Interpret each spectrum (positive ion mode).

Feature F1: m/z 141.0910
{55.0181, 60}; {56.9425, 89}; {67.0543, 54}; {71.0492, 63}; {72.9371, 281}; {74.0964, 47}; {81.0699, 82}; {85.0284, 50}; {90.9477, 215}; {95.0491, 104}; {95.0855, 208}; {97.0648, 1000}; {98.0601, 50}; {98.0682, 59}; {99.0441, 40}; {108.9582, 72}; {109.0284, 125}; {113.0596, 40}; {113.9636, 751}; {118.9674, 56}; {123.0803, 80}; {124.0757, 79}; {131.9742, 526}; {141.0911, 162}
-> The ion is C8H13O2+. Possibly formed in the source. tR 28 s.

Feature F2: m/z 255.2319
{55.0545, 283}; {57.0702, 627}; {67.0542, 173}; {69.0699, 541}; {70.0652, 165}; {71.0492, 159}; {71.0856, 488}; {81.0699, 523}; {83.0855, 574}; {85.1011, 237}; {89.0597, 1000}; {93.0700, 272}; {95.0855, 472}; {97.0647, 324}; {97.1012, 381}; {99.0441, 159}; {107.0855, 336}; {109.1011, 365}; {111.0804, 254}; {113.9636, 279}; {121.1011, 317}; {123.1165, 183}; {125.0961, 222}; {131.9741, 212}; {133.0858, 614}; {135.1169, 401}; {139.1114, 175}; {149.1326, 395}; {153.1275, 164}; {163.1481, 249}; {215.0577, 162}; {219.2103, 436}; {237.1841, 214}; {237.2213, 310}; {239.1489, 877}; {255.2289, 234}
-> Precursor loses H2O to 237.2213, 2 H2O to 219.2103. Low-mass fragments fit 153.1275 C10H17O+, 139.1114 C9H15O+, 123.1165 C9H15+, 111.0804 C7H11O+, 109.1011 C8H13+, 99.0441 C5H7O2+, 97.1012 C7H13+, 97.0647 C6H9O+, 95.0855 C7H11+, 89.0597 C4H9O2+, 85.1011 C6H13+, 83.0855 C6H11+, 81.0699 C6H9+, 71.0856 C5H11+, 71.0492 C4H7O+, 69.0699 C5H9+, 67.0542 C5H7+, 57.0702 C4H9+, 55.0545 C4H7+. Commonly read as 89.0597 (polyethylene glycol unit), though other structures fit. tR 27 s.

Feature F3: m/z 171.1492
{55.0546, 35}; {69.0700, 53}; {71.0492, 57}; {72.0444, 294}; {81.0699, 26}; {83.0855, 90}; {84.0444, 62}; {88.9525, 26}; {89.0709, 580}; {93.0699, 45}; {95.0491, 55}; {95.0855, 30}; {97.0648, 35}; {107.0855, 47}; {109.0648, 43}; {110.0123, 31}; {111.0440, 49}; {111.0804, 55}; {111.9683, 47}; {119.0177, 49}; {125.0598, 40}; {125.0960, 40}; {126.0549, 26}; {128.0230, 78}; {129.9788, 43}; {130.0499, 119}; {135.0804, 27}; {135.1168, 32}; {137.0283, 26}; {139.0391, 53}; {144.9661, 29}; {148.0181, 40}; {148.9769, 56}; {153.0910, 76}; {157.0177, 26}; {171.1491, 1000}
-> Ion C9H19N2O+, likely [M+H]+ of C9H18N2O; structure open. tR 23 s.
Annotated peaks: m/z 55.0546 C4H7+; m/z 69.0700 C5H9+; m/z 71.0492 C4H7O+; m/z 72.0444 C3H6NO+ (loss of C6H13N); m/z 81.0699 C6H9+ (loss of C3H10N2O); m/z 83.0855 C6H11+ (loss of C3H8N2O); m/z 84.0444 C4H6NO+ (loss of C5H13N); m/z 89.0709 C3H9N2O+ (loss of C6H10); m/z 93.0699 C7H9+ (loss of C2H10N2O); m/z 95.0855 C7H11+ (loss of C2H8N2O); m/z 97.0648 C6H9O+ (loss of C3H10N2); m/z 107.0855 C8H11+ (loss of CH8N2O); m/z 111.0804 C7H11O+ (loss of C2H8N2); m/z 171.1491 C9H19N2O+ precursor
Structure candidates for C9H18N2O [M+H]+, most likely first: 3-Cyclohexyl-1,1-dimethylurea, CN(C)C(=O)NC1CCCCC1, p=14%; other, p=86%

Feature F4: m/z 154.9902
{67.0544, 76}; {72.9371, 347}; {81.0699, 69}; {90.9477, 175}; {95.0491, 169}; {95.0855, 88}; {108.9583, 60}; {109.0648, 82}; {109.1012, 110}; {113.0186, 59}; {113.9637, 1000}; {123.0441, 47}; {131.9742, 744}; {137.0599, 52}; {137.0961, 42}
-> Likely inorganic or metal-containing ion. tR 22 s.

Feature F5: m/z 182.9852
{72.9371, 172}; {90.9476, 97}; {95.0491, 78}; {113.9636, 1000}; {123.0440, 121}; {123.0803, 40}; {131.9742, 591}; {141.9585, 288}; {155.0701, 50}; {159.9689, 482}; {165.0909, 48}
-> Likely inorganic or metal-containing ion. tR 35 s.

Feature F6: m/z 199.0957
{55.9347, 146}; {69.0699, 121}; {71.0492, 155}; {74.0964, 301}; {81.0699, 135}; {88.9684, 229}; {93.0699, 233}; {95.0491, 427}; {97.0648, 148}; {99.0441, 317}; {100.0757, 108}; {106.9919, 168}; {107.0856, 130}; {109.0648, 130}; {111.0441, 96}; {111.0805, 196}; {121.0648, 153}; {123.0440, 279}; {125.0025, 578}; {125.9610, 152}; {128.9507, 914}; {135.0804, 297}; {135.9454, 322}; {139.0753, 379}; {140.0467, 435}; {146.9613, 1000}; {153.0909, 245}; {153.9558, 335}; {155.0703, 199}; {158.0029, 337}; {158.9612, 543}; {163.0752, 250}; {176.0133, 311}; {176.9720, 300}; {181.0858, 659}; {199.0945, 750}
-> Precursor loses H2O to 181.0858, 2 H2O to 163.0752, C2H4O2 to 139.0753, CH2O2 + H2O to 135.0804. Low-mass fragments fit 155.0703 C8H11O3+, 135.0804 C9H11O+, 123.0440 C7H7O2+, 121.0648 C8H9O+, 111.0805 C7H11O+, 111.0441 C6H7O2+, 109.0648 C7H9O+, 107.0856 C8H11+, 99.0441 C5H7O2+, 97.0648 C6H9O+, 95.0491 C6H7O+, 93.0699 C7H9+, 81.0699 C6H9+, 71.0492 C4H7O+, 69.0699 C5H9+. tR 38 s.

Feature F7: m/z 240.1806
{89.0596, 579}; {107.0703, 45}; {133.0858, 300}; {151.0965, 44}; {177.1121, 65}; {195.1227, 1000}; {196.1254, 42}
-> Likely 3,6,9,12-Tetraoxatetradecan-1-ol, CCOCCOCCOCCOCCO (C10H22O5, [M+NH4]+). Likely class: Organooxygen compounds. tR 32 s.
Annotated peaks: m/z 89.0596 C4H9O2+; m/z 107.0703 C4H11O3+ (*OCCOCCO); m/z 151.0965 C6H15O4+ (*OCCOCCOCCO); m/z 177.1121 C8H17O4+ (loss of C2H9NO); m/z 195.1227 C8H19O5+ (loss of C2H7N)
Structure candidates for C10H22O5 [M+NH4]+, most likely first: 3,6,9,12-Tetraoxatetradecan-1-ol, CCOCCOCCOCCOCCO, p=72%; other, p=28%

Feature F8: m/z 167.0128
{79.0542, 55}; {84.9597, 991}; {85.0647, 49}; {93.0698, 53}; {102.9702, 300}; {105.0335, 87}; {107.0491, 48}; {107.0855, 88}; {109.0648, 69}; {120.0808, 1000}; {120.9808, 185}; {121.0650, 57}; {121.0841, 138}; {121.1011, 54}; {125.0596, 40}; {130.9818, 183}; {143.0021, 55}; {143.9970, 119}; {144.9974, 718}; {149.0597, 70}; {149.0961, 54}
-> Likely inorganic or metal-containing ion. This scan alone may not settle the call. tR 25 s.

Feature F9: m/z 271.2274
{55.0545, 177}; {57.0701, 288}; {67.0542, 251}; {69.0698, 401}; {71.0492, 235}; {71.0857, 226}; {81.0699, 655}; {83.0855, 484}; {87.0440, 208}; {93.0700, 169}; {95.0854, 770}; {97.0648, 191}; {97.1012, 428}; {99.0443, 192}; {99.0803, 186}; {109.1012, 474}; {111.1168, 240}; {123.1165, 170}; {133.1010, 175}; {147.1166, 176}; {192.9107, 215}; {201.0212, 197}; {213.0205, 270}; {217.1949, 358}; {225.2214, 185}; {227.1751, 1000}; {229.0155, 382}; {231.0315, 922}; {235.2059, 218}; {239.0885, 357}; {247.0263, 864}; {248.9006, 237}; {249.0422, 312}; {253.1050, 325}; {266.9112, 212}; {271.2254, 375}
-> The ion is C16H31O3+. This scan alone may not settle the call. tR 37 s.
Annotated peaks: m/z 55.0545 C4H7+; m/z 57.0701 C4H9+; m/z 67.0542 C5H7+; m/z 69.0698 C5H9+; m/z 71.0492 C4H7O+; m/z 71.0857 C5H11+; m/z 81.0699 C6H9+; m/z 83.0855 C6H11+; m/z 87.0440 C4H7O2+; m/z 93.0700 C7H9+; m/z 95.0854 C7H11+; m/z 97.0648 C6H9O+; m/z 97.1012 C7H13+; m/z 99.0443 C5H7O2+; m/z 99.0803 C6H11O+; m/z 109.1012 C8H13+; m/z 111.1168 C8H15+; m/z 123.1165 C9H15+; m/z 133.1010 C10H13+; m/z 147.1166 C11H15+; m/z 217.1949 C16H25+ (loss of 3 H2O); m/z 225.2214 C15H29O+ (loss of CH2O2); m/z 235.2059 C16H27O+ (loss of 2 H2O); m/z 271.2254 C16H31O3+ precursor

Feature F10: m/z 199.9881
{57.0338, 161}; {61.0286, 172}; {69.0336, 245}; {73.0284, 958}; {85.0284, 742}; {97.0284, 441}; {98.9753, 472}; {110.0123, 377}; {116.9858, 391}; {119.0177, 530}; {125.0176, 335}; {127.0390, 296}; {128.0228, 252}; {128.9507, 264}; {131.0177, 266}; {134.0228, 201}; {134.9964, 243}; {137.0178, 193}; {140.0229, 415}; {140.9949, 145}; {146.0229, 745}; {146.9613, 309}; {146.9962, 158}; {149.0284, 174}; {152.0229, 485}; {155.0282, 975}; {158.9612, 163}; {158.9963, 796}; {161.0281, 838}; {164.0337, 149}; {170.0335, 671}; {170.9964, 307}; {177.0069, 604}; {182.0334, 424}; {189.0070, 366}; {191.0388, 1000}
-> Likely iron adduct ion: FeC5H8N2O3+. This scan alone may not settle the call. tR 14 s.

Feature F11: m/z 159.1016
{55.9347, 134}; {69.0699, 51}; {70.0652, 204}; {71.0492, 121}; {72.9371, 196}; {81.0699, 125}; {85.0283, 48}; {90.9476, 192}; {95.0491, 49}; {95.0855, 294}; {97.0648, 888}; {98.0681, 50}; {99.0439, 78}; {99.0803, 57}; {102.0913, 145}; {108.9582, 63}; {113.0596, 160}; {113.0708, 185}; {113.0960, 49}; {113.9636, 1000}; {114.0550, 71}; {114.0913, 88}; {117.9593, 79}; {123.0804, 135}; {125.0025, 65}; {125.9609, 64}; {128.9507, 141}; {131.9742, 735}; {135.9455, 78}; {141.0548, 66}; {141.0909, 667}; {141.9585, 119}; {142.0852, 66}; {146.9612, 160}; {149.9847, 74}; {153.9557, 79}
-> Precursor loses H2O to 141.0909, 2 H2O to 123.0804, C2H6O to 113.0596, CH2O2 + H2O to 95.0855. Low-mass fragments fit 141.0909 C8H13O2+, 114.0913 C6H12NO+, 114.0550 C5H8NO2+, 113.0708 C5H9N2O+, 113.0596 C6H9O2+, 102.0913 C5H12NO+, 99.0803 C6H11O+, 99.0439 C5H7O2+, 97.0648 C6H9O+, 95.0855 C7H11+, 81.0699 C6H9+, 71.0492 C4H7O+, 69.0699 C5H9+. tR 29 s.

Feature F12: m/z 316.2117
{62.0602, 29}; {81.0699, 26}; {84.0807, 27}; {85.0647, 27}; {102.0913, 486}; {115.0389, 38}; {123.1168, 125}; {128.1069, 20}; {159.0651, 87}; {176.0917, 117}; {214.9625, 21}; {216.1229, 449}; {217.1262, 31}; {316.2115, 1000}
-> Tentatively COC(=O)CCC(=O)OCCN1C(C)(C)CC(O)CC1(C)C (C16H29NO5, [M+H]+). tR 18 s.
Annotated peaks: m/z 62.0602 C2H8NO+; m/z 81.0699 C6H9+; m/z 84.0807 C5H10N+; m/z 85.0647 C5H9O+; m/z 102.0913 C5H12NO+; m/z 115.0389 C5H7O3+; m/z 123.1168 C9H15+; m/z 128.1069 C7H14NO+; m/z 159.0651 C7H11O4+; m/z 176.0917 C7H14NO4+; m/z 216.1229 C10H18NO4+; m/z 316.2115 C16H30NO5+ precursor
Structure candidates for C16H29NO5 [M+H]+, most likely first: COC(=O)CCC(=O)OCCN1C(C)(C)CC(O)CC1(C)C, p=62%; C=C(CC(=O)OC)OOCCN1C(C)(C)CC(O)CC1(C)C, p=7%; COC(=O)CCC(=O)OCCN1C(C)(C)CCC(O)C1(C)C, p=5%; other, p=26%

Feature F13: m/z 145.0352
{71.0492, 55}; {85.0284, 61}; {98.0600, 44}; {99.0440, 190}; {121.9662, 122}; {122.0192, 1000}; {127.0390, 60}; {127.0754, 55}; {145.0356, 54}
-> Low-mass fragments fit 99.0440 C5H7O2+, 85.0284 C4H5O2+, 71.0492 C4H7O+. tR 38 s.

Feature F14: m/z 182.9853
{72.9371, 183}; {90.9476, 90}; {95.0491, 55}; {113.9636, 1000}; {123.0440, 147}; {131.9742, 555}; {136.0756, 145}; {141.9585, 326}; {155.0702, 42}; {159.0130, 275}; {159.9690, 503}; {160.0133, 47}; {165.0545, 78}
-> Likely inorganic or metal-containing ion. tR 24 s.

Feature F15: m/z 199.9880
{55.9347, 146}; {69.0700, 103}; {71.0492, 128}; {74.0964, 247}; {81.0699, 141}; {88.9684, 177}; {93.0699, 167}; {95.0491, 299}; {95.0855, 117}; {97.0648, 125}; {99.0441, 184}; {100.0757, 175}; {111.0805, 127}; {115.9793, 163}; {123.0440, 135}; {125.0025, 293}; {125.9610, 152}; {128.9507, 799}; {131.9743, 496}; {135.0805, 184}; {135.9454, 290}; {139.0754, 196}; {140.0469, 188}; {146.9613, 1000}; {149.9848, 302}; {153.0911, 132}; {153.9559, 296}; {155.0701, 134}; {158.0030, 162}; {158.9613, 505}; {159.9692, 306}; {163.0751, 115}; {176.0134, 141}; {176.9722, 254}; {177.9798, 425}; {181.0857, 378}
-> Likely iron adduct ion: FeC5H8N2O3+. This scan alone may not settle the call. tR 33 s.

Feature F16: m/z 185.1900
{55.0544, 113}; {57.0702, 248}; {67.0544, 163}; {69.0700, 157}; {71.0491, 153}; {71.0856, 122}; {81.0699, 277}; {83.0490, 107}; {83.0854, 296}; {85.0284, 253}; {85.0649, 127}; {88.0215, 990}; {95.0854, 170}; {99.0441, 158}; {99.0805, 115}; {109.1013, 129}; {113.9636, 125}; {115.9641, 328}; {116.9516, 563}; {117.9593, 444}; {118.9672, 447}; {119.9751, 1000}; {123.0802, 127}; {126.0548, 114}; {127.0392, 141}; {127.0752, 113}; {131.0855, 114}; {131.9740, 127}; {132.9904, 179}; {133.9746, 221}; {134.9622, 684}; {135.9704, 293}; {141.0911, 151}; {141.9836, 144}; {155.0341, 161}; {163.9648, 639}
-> Ion C12H25O+, likely [M+H]+ of C12H24O; structure open. Some main peaks are unassigned, so the spectrum may be mixed. tR 9 s.

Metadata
Source given for the study: built environment
Mass spectrometer: Q Exactive
Study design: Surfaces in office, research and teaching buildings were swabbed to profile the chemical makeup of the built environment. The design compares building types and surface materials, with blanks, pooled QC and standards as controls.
Method: C18 positive ESI Q Exactive Plus
Setting: office building
Surface location: couch
Extract: 50% ethanol
Material: cloth surface swab
Dataset: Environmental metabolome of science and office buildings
